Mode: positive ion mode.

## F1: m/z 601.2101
{291.156 <10> / 335.146 <16> "C16H24NaO6+" / 395.168 <16> "C18H28NaO8+" / 439.157 <100> "C19H28NaO10+" / 601.209 <19> "C25H38NaO15+ (precursor)"}
Annotation: Likely formula C25H38O15 ([M+Na]+, ion C25H38NaO15+). Estimated probability 0.78. Observed at 309 s.

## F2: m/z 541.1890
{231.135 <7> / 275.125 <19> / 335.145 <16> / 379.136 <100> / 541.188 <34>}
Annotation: Likely formula C23H34O13 ([M+Na]+, ion C23H34NaO13+). Observed at 308 s.

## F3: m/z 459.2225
{69.071 <7> "C5H9+" / 81.071 <5> "C6H9+" / 95.086 <14> "C7H11+" / 109.102 <64> "C8H13+" / 113.958 <4> / 119.086 <43> "C9H11+" / 121.102 <8> "C9H13+" / 123.081 <5> "C8H11O+" / 123.892 <4> / 127.039 <7> "C6H7O3+" / 133.101 <16> "C10H13+" / 135.117 <90> "C10H15+" / 137.096 <11> "C9H13O+" / 151.148 <7> "C11H19+" / 175.148 <67> "C13H19+" / 175.179 <4> / 193.159 <100> "C13H21O+" / 211.169 <88> "C13H23O2+"}
Annotation: [M+H]+ of C22H34O10; a weak lead is CC1=CC(=O)CC(C)(C)C1CCC(C)OC1OC(COC(=O)CC(=O)O)C(O)C(O)C1O or something close to it. Estimated probability 0.69. Observed at 309 s.
Candidates for C22H34O10 [M+H]+, with the chance of each: CC1=CC(=O)CC(C)(C)C1CCC(C)OC1OC(COC(=O)CC(=O)O)C(O)C(O)C1O (0.69); not listed (0.31)

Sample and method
Source: Saxifraga stolonifera
MS platform: Orbitrap Fusion
This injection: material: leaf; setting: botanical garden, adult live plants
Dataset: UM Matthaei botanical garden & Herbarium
Keywords: Plant peptides
Accession: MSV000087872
